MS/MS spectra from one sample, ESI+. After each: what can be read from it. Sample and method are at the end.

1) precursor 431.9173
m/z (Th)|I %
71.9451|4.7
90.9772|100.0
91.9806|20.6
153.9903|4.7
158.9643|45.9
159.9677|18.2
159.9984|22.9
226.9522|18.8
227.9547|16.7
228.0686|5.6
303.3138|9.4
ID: Reads as inorganic or metal-containing ion. Observed at 12.1 min.

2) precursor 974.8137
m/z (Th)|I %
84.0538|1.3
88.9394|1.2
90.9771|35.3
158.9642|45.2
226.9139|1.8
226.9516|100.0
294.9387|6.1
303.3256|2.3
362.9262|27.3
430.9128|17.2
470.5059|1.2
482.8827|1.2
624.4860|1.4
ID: Reads as salt cluster ion (C14H10O24F6Na13+). Observed at 12.1 min.

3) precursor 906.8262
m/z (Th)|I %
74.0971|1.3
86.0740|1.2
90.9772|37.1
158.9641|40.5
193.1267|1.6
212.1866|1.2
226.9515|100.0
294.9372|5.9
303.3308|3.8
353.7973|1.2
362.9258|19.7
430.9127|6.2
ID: Reads as salt cluster ion (C13H13O26Na14+). This scan alone may not settle the call. Observed at 12.0 min.

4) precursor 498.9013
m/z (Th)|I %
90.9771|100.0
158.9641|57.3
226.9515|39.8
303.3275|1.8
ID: Reads as salt cluster ion (C7H3O10F6Na6+). Observed at 11.9 min.

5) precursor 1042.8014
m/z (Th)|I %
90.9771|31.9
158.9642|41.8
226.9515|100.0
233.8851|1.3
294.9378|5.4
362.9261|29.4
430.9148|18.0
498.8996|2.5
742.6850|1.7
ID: Reads as salt cluster ion (C15H11O26F6Na14+). Observed at 12.0 min.

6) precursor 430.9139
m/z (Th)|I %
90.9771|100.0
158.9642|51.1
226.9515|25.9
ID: Reads as salt cluster ion (C6H6O12Na7+). Observed at 12.1 min.

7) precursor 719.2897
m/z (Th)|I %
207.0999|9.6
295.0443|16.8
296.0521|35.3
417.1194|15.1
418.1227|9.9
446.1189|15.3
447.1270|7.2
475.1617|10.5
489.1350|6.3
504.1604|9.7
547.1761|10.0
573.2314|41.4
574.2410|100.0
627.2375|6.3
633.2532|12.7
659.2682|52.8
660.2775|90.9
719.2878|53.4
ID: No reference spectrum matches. No confident formula. Neutral losses: C2H4O2 to 659.2682, C6H10O4 to 573.2314. Observed at 12.0 min.

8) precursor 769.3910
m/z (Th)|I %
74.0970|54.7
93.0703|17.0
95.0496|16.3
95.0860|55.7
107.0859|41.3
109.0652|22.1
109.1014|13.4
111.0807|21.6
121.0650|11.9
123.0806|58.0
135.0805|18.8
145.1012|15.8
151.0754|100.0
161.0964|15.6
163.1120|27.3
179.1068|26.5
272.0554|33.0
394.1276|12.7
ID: Tentatively CCCNCc1c2c(O)c3c(O)c(C)c4c(c3c1O)C(=O)C(C)(OC=CC(OC)C(C)C(OC(C)=O)C(C)C(O)C(C)C(O)C(C)C=CC=C(C)C(=O)N2)O4 or a related isomer (C41H56N2O12, [M+H]+). Observed at 11.9 min.
Possible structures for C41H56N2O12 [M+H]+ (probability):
- 0.29 CCN(CC)C(=O)COc1cc2c(O)c3c(O)c(C)c4c(c13)C(=O)C(C)(OC=CC(OC)C(C)C(O)C(C)C(O)C(C)C(O)C(C)C=CC=C(C)C(=O)N2)O4
- 0.07 CCCNCc1c2c(O)c3c(O)c(C)c4c(c3c1O)C(=O)C(C)(OC=CC(OC)C(C)C(OC(C)=O)C(C)C(O)C(C)C(O)C(C)C=CC=C(C)C(=O)N2)O4
- 0.64 none of these
Fragment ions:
- 74.0970 = C4H12N+
- 93.0703 = C7H9+
- 95.0496 = C6H7O+
- 95.0860 = C7H11+
- 107.0859 = C8H11+
- 109.0652 = C7H9O+
- 109.1014 = C8H13+
- 111.0807 = C7H11O+
- 121.0650 = C8H9O+
- 123.0806 = C8H11O+
- 135.0805 = C9H11O+
- 145.1012 = C11H13+
- 151.0754 = C9H11O2+
- 161.0964 = C11H13O+
- 163.1120 = C11H15O+
- 179.1068 = C11H15O2+
- 272.0554 = C14H10NO5+
- 394.1276 = C19H22O9+•

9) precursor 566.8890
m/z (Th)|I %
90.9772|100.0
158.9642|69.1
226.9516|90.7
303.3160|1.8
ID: Reads as inorganic or metal-containing ion. Observed at 12.1 min.

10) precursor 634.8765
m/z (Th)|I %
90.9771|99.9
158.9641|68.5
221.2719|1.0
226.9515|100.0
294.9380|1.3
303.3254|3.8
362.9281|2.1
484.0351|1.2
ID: Reads as inorganic or metal-containing ion. Observed at 12.1 min.

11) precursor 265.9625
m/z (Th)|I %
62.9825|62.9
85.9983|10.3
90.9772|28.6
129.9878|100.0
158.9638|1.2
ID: Reads as inorganic or metal-containing ion. Observed at 12.1 min.

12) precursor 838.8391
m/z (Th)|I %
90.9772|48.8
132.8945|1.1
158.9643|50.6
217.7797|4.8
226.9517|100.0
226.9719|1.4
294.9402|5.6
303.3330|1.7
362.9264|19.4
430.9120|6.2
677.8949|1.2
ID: Reads as salt cluster ion (C12H8O20F6Na11+). This scan alone may not settle the call. Observed at 12.0 min.

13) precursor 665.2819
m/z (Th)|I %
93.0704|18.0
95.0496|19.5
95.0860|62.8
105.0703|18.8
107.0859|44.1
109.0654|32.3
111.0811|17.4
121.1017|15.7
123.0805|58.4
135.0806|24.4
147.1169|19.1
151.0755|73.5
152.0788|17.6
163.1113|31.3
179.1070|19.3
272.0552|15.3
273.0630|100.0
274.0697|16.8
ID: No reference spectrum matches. Formula candidates: C34H41N4O10+ 0.09. Small ions: 151.0755 C9H11O2+, 147.1169 C11H15+, 135.0806 C9H11O+, 123.0805 C8H11O+, 121.1017 C9H13+, 111.0811 C7H11O+, 109.0654 C7H9O+, 107.0859 C8H11+, 105.0703 C8H9+, 95.0860 C7H11+, 95.0496 C6H7O+, 93.0704 C7H9+. Observed at 12.0 min.

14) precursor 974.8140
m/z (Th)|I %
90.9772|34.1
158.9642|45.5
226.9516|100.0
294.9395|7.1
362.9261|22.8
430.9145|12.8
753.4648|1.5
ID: Reads as salt cluster ion (C14H10O24F6Na13+). Observed at 12.0 min.

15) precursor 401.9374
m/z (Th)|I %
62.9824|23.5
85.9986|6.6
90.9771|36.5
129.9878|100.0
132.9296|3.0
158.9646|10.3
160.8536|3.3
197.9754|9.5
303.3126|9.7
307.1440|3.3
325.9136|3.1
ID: Reads as inorganic or metal-containing ion. Observed at 12.0 min.

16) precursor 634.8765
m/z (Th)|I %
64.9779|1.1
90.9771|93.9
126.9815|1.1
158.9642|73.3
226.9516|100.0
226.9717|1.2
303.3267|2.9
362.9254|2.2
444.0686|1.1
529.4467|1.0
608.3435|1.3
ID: Reads as inorganic or metal-containing ion. Observed at 12.0 min.

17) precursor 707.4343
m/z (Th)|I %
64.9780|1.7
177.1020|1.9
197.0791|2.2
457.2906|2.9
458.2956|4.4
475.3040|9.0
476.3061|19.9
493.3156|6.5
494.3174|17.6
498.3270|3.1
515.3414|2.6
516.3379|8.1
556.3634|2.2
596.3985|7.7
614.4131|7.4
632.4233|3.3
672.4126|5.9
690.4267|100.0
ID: Composition C37H64NaO11+; not identified further. This scan alone may not settle the call. Observed at 12.0 min.

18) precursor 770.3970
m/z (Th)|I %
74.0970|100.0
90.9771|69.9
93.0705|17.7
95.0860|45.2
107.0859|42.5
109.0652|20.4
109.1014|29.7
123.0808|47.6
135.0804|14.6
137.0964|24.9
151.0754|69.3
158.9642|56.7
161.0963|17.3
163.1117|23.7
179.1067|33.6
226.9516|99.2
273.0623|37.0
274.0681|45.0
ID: Tentative composition C41H57N2O12+. What was isolated is the M+1 isotope of that ion. Observed at 12.0 min.

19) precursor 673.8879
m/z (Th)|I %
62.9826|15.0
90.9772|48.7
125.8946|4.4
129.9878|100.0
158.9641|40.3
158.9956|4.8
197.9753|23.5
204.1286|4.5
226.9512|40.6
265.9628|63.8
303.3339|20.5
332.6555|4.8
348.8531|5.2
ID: Reads as inorganic or metal-containing ion. Observed at 12.1 min.

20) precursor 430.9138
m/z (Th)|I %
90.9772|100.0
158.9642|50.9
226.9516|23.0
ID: Reads as salt cluster ion (C6H6O12Na7+). Observed at 12.0 min.

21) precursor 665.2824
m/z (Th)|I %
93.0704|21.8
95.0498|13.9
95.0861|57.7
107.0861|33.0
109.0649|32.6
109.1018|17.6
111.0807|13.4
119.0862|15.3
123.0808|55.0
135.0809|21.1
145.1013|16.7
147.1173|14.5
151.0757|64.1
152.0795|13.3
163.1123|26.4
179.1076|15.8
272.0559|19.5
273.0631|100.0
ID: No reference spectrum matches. No confident formula. Small ions: 163.1123 C11H15O+, 151.0757 C9H11O2+, 147.1173 C11H15+, 145.1013 C11H13+, 135.0809 C9H11O+, 123.0808 C8H11O+, 119.0862 C9H11+, 111.0807 C7H11O+, 109.1018 C8H13+, 109.0649 C7H9O+, 107.0861 C8H11+, 95.0861 C7H11+, 93.0704 C7H9+. Observed at 12.1 min.

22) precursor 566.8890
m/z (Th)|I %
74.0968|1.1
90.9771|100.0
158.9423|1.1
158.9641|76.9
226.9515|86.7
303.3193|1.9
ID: Reads as inorganic or metal-containing ion. Observed at 12.0 min.

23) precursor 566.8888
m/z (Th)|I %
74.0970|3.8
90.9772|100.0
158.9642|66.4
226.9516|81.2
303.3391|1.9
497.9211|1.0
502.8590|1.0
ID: Reads as inorganic or metal-containing ion. Observed at 11.9 min.

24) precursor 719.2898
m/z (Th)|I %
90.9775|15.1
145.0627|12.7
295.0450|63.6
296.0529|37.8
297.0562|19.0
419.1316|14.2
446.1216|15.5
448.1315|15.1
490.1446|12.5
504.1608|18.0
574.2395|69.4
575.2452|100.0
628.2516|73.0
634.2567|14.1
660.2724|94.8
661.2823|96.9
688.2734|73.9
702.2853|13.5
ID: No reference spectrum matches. No confident formula. Observed at 12.0 min.

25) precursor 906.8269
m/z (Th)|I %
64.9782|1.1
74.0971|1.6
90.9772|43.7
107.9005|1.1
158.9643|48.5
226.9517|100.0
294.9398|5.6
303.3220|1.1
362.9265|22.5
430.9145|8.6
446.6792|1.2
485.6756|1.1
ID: Reads as salt cluster ion (C13H13O26Na14+). This scan alone may not settle the call. Observed at 12.1 min.

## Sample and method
Mass spectrometer: Q Exactive HF
Preparation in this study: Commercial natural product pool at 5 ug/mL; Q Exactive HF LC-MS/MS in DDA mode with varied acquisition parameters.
Run details: material: commercial natural products pool; method: DDA, monoisotopic selection off; dose: 5 ug/mL
Data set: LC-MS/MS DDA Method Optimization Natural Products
Tags: Natural compounds, Parameters, DDA
